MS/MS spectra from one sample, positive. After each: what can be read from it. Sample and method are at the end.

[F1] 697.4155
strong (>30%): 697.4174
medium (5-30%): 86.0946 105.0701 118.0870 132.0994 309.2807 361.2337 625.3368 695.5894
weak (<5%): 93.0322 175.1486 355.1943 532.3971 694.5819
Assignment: Small ions: 118.0870 C5H12NO2+, 105.0701 C8H9+. Observed at 581 s.

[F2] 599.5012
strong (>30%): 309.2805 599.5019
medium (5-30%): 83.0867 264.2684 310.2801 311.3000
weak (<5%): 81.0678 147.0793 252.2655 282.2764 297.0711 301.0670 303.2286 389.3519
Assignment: Likely formula C37H68O4 ([M+Na]+, ion C37H68NaO4+). Another ion of the same compound would help confirm this. Observed at 566 s.
Fragment ions: m/z 303.2286 C18H32NaO2+; m/z 309.2805 C20H37O2+; m/z 599.5019 C37H68NaO4+ (precursor)

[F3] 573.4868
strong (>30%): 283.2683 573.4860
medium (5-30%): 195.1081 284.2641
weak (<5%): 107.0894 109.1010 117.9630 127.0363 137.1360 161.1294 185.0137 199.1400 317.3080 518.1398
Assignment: Composition C35H66NaO4+; not identified further. Another ion of the same compound would help confirm this. Observed at 557 s.

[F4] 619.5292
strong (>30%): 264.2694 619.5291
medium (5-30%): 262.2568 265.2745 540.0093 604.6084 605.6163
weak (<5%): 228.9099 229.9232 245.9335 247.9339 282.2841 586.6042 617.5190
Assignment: No confident match or formula. Observed at 557 s.

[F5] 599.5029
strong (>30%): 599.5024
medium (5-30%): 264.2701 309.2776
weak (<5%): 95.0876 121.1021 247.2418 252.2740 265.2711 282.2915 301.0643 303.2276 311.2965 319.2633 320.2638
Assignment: Best ion formula, uncertain: C34H67N2O6+. This scan alone may not settle the call. Observed at 571 s.
Fragment ions: m/z 121.1021 C9H13+; m/z 247.2418 C18H31+; m/z 264.2701 C18H34N+; m/z 303.2276 C15H31N2O4+; m/z 311.2965 C20H39O2+; m/z 319.2633 C21H35O2+; m/z 599.5024 C34H67N2O6+ (precursor)
Candidates for C34H63NO6 [M+NH4]+, with the chance of each: CCCCCCCCCCCCCC=CC(O)C(COC(=O)CCC(=O)COCC)NC(=O)CCCCCCCC: 10%; not listed: 90%

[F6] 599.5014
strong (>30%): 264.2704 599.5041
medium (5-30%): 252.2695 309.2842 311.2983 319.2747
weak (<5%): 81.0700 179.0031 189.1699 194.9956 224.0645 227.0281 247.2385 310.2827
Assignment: Composition C37H68NaO4+; not identified further. Another ion of the same compound would help confirm this. Observed at 569 s.

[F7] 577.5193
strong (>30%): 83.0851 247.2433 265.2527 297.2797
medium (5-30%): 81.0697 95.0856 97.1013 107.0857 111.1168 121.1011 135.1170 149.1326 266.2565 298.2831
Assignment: Best ion formula, uncertain: C37H69O4+. Observed at 574 s.
Fragment ions: m/z 81.0697 C6H9+; m/z 83.0851 C6H11+; m/z 95.0856 C7H11+; m/z 97.1013 C7H13+; m/z 107.0857 C8H11+; m/z 111.1168 C8H15+; m/z 121.1011 C9H13+; m/z 135.1170 C10H15+; m/z 149.1326 C11H17+; m/z 247.2433 C18H31+; m/z 265.2527 C18H33O+; m/z 297.2797 C19H37O2+

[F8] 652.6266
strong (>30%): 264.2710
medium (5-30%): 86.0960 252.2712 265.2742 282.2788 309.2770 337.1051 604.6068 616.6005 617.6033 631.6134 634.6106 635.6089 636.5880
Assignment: Composition C41H82NO4+; not identified further. This scan alone may not settle the call. Observed at 556 s.

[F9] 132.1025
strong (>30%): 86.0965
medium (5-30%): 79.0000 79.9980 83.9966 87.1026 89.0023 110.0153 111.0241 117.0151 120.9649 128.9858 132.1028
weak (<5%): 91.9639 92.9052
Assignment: Likely formula C6H13NO2 ([M+H]+, ion C6H14NO2+). This scan alone may not settle the call. Observed at 562 s.
Fragment ions: m/z 86.0965 C5H12N+; m/z 132.1028 C6H14NO2+ (precursor)
Candidates for C6H13NO2 [M+H]+, with the chance of each: Leucine, CC(C)CC(N)C(=O)O: 47%; Isoleucine, CCC(C)C(N)C(=O)O: 6%; not listed: 47%

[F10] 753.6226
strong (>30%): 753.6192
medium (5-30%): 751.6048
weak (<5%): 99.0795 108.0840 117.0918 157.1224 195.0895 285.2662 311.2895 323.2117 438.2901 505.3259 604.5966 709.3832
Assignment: Small ions: 117.0918 C6H13O2+. Observed at 562 s.

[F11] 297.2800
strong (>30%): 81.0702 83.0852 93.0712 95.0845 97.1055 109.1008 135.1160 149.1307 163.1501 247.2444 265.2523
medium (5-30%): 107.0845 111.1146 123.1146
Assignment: Composition C19H37O2+; not identified further. This scan alone may not settle the call. Observed at 578 s.

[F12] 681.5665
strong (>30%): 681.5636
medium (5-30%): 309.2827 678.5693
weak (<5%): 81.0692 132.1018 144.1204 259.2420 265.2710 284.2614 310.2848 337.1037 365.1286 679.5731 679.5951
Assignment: Unknown. Observed at 580 s.

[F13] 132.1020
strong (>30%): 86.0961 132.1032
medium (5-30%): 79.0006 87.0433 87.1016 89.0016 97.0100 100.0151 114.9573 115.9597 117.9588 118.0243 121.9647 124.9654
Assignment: Likely formula C6H13NO2 ([M+H]+, ion C6H14NO2+). Observed at 566 s.
Fragment ions: m/z 86.0961 C5H12N+; m/z 87.0433 C4H7O2+; m/z 132.1032 C6H14NO2+ (precursor)

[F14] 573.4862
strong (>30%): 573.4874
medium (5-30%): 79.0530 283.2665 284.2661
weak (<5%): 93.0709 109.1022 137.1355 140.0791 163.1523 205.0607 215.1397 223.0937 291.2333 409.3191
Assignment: Best ion formula, uncertain: C35H66NaO4+. Another ion of the same compound would help confirm this. Observed at 558 s.

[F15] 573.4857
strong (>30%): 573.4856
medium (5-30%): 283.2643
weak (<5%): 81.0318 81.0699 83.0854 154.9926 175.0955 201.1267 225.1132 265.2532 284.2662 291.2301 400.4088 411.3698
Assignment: Best ion formula, uncertain: C35H66NaO4+. Another ion of the same compound would help confirm this. Observed at 557 s.

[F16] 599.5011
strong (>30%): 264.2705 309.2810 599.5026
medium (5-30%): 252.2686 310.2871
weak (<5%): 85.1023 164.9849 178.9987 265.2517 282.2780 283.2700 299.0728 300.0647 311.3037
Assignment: Best ion formula, uncertain: C34H67N2O6+. This scan alone may not settle the call. Observed at 567 s.

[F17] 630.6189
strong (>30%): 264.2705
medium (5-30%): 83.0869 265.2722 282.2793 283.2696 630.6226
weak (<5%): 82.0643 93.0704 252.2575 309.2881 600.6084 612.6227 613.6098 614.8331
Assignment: Composition C42H80NO2+; not identified further. Observed at 564 s.

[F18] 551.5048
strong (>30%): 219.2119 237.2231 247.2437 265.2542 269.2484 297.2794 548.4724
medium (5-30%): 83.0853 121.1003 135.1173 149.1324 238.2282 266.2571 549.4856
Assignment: Composition C35H67O4+; not identified further. Likely class: Fatty Acyls. Observed at 558 s.
Fragment ions: m/z 83.0853 C6H11+; m/z 135.1173 C10H15+; m/z 149.1324 C11H17+; m/z 219.2119 C16H27+; m/z 247.2437 C18H31+; m/z 265.2542 C18H33O+; m/z 269.2484 C17H33O2+; m/z 297.2794 C19H37O2+

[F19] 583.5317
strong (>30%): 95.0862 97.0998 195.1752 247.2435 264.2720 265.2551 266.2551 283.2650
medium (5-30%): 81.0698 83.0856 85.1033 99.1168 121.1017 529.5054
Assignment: Composition C36H71O5+; not identified further. This scan alone may not settle the call. Observed at 566 s.

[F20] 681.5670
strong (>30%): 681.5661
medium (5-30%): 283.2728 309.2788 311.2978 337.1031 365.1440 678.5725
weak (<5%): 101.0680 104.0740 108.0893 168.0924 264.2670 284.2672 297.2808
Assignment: Not annotated. Observed at 580 s.

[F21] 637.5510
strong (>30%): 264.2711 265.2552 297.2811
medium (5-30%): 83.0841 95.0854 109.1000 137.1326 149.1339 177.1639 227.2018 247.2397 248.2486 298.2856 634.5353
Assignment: Small ions: 137.1326 C10H17+, 95.0854 C7H11+. Observed at 572 s.

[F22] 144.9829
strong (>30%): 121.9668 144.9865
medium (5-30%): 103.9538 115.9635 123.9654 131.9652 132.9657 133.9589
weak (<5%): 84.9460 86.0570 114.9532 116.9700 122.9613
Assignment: Reads as inorganic or metal-containing ion. Observed at 561 s.

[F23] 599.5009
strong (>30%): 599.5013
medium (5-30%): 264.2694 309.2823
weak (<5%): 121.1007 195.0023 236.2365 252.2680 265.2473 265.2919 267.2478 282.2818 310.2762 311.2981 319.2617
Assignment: Composition C37H68NaO4+; not identified further. Another ion of the same compound would help confirm this. Observed at 571 s.

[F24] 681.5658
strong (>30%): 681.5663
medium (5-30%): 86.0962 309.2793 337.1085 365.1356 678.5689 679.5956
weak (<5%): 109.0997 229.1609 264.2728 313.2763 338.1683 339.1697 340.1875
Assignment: Small ions: 86.0962 C5H12N+. Possible markers: 86.0962 (leucine or isoleucine immonium). Observed at 581 s.

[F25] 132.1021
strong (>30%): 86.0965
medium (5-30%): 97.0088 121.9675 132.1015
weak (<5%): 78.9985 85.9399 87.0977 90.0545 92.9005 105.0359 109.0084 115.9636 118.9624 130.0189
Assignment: Tentatively Leucine, CC(C)CC(N)C(=O)O or a related isomer (C6H13NO2, [M+H]+). Likely class: Carboxylic acids and derivatives. Observed at 560 s.
Fragment ions: m/z 86.0965 C5H12N+; m/z 132.1015 C6H14NO2+ (precursor)
Candidates for C6H13NO2 [M+H]+, with the chance of each: Leucine, CC(C)CC(N)C(=O)O: 51%; Isoleucine, CCC(C)C(N)C(=O)O: 7%; not listed: 42%

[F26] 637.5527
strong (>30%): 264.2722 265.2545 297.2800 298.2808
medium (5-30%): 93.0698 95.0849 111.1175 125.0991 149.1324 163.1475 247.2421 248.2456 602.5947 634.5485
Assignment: Small ions: 149.1324 C11H17+, 111.1175 C8H15+, 95.0849 C7H11+, 93.0698 C7H9+. Observed at 572 s.

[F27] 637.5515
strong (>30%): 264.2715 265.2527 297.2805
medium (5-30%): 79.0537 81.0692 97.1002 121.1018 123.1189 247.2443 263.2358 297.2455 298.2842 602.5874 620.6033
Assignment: Small ions: 121.1018 C9H13+, 81.0692 C6H9+, 79.0537 C6H7+. Observed at 570 s.

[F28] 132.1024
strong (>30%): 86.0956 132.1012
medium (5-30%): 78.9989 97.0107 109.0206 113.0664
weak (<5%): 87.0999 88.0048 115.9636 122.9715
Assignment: Likely formula C6H13NO2 ([M+H]+, ion C6H14NO2+). This scan alone may not settle the call. Observed at 568 s.
Fragment ions: m/z 86.0956 C5H12N+; m/z 132.1012 C6H14NO2+ (precursor)
Candidates for C6H13NO2 [M+H]+, with the chance of each: Leucine, CC(C)CC(N)C(=O)O: 16%; Isoleucine, CCC(C)C(N)C(=O)O: 4%; not listed: 80%

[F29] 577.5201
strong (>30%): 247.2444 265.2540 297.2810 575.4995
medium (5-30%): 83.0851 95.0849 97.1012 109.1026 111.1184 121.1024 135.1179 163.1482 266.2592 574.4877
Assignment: Composition C37H69O4+; not identified further. This scan alone may not settle the call. Observed at 564 s.

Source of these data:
Organism: Homo sapiens
Instrument: maXis
Study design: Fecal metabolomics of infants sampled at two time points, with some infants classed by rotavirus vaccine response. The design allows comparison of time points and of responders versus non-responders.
Extract: ethanol extraction
Material: stool
Clinical group: rotavirus vaccine non-responder
Recent antibiotic use: <6 months
Title: CMI - UVA Fecal Metabolomics 10.11.2018
Tags: CMI, GNPS, Fecal, Metabolomics
